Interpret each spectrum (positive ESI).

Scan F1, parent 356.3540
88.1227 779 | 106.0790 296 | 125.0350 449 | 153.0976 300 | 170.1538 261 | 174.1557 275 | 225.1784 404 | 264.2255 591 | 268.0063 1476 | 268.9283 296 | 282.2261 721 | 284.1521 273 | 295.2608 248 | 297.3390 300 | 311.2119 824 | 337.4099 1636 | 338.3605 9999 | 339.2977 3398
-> Tentative composition C22H46NO2+. Some main peaks are unassigned, so the spectrum may be mixed. Eluted at 26.0 min.

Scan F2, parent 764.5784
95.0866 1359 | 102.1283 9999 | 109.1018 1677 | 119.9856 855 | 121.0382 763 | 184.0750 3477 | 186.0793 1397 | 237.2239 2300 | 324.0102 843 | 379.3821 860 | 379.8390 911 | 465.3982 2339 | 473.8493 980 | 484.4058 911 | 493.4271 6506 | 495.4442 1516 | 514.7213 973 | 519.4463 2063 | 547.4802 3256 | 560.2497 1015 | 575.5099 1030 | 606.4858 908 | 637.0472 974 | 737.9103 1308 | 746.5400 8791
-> Fragments with one fitting formula: 109.1018 C8H13+, 102.1283 C6H16N+, 95.0866 C7H11+. Eluted at 26.1 min.

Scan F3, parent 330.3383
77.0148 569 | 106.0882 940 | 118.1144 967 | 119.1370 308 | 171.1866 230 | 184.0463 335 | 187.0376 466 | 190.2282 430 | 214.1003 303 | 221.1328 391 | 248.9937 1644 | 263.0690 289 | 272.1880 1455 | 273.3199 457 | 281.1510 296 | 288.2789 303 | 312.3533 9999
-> Tentative composition C20H44NO2+. Some main peaks are unassigned, so the spectrum may be mixed. Eluted at 26.4 min.

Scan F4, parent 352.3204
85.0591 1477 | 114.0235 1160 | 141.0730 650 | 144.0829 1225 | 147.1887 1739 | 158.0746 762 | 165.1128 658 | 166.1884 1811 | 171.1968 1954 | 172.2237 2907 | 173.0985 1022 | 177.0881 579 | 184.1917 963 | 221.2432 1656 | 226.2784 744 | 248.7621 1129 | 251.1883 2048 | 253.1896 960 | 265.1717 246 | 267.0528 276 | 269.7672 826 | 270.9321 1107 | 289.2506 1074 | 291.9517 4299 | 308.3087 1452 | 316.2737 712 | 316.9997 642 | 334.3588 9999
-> Tentative composition C20H43NNaO2+. This ion alone may not settle the call. Some main peaks are unassigned, so the spectrum may be mixed. Eluted at 26.2 min.

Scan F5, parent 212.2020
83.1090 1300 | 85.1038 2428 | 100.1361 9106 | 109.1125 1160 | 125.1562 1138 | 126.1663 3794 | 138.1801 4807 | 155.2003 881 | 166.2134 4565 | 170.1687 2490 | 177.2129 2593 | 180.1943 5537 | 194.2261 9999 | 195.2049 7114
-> Tentative composition C13H26NO+. Some main peaks are unassigned, so the spectrum may be mixed. Eluted at 26.1 min.

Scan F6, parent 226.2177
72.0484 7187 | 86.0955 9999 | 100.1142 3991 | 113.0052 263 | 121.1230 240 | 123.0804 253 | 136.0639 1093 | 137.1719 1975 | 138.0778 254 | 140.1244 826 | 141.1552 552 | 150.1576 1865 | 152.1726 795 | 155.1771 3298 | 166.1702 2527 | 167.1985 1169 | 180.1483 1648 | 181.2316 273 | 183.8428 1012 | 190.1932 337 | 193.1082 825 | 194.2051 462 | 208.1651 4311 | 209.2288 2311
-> Tentative composition C14H28NO+. This scan alone may not settle the call. Some main peaks are unassigned, so the spectrum may be mixed. Eluted at 26.3 min.

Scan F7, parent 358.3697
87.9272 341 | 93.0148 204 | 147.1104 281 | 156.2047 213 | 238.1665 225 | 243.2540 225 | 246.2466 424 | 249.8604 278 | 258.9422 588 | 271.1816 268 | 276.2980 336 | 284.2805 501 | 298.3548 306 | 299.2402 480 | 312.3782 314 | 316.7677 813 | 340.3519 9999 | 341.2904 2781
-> Tentative composition C22H48NO2+. Eluted at 26.1 min.

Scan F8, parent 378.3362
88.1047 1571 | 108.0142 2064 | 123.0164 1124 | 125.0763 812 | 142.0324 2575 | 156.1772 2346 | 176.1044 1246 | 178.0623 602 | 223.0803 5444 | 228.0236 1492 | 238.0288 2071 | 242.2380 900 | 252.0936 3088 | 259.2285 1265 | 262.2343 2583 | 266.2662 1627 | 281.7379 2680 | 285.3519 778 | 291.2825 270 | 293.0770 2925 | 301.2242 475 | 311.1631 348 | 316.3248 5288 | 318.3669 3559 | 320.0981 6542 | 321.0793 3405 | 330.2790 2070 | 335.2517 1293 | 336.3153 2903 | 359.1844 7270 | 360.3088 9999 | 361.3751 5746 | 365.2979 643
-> The ion is C22H45NNaO2+. This ion alone may not settle the call. Some main peaks are unassigned, so the spectrum may be mixed. Eluted at 26.3 min.

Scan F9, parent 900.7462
184.0248 9999 <C7H6NO5+> | 599.2397 419 | 604.5988 210 | 615.5308 241 | 616.6296 409 | 617.5864 296 | 618.5294 242 | 628.6549 226 | 636.6038 519 | 643.6210 417 | 644.5889 369 | 664.5874 219 | 882.9185 224
-> Likely the lipid PC 44:1 (C52H102NO8P, [M+H]+). This scan alone may not settle the call. Eluted at 26.1 min.

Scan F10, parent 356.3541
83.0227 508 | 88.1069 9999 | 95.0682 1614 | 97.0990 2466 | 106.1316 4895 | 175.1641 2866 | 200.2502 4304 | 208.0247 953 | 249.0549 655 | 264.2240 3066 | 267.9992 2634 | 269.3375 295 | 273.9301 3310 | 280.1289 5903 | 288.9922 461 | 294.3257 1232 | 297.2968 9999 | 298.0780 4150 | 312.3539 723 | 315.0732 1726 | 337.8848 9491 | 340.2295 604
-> The ion is C22H46NO2+. Some main peaks are unassigned, so the spectrum may be mixed. Eluted at 26.2 min.

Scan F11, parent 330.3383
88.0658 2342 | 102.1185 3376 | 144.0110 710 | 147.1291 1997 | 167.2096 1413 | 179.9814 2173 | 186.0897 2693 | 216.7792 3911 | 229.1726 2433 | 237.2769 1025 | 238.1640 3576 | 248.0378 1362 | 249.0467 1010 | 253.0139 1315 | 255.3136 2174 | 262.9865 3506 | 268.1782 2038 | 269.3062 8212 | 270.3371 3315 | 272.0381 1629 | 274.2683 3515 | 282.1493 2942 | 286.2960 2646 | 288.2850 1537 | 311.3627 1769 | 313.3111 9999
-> The ion is C20H44NO2+. Some main peaks are unassigned, so the spectrum may be mixed. Eluted at 26.0 min.

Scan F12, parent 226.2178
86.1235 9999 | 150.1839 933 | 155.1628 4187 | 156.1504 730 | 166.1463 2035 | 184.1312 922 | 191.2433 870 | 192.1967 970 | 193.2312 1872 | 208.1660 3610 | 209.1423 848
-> Tentative composition C14H28NO+. This scan alone may not settle the call. Some main peaks are unassigned, so the spectrum may be mixed. Eluted at 26.1 min.

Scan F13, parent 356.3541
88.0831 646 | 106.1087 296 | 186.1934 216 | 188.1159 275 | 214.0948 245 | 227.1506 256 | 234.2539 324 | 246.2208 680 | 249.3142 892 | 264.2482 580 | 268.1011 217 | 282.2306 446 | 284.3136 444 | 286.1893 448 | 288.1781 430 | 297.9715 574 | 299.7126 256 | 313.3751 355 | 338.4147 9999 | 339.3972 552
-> Tentative composition C22H46NO2+. Some main peaks are unassigned, so the spectrum may be mixed. Eluted at 26.4 min.

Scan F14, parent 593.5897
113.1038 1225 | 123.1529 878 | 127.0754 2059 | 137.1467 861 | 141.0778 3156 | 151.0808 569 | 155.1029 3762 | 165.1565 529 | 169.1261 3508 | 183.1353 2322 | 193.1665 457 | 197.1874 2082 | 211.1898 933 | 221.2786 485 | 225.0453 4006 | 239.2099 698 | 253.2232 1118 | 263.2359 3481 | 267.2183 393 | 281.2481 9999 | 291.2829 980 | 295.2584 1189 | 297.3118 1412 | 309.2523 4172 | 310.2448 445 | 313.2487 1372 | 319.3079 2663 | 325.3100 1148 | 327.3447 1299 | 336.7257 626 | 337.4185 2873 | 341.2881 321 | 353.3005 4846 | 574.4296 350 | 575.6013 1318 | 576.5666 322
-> Tentative composition C39H77O3+. This ion alone may not settle the call. Some main peaks are unassigned, so the spectrum may be mixed. Eluted at 26.1 min.

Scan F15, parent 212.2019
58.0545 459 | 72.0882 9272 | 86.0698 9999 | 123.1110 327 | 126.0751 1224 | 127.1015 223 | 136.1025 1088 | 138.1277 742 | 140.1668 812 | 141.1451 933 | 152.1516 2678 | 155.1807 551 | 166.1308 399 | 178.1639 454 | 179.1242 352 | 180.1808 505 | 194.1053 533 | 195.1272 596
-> The ion is C13H26NO+. This scan alone may not settle the call. Some main peaks are unassigned, so the spectrum may be mixed. Eluted at 26.0 min.

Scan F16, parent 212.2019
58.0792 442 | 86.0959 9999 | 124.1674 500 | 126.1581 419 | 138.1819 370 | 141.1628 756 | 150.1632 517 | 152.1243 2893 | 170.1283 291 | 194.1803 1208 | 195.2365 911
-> Tentative composition C13H26NO+. Eluted at 26.3 min.

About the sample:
Species: Homo sapiens
Acquired on: LTQ Orbitrap Velos
Material: cells
Strain: HEK293T
Time: 48 h
Treatment: GFP plasmid
Project: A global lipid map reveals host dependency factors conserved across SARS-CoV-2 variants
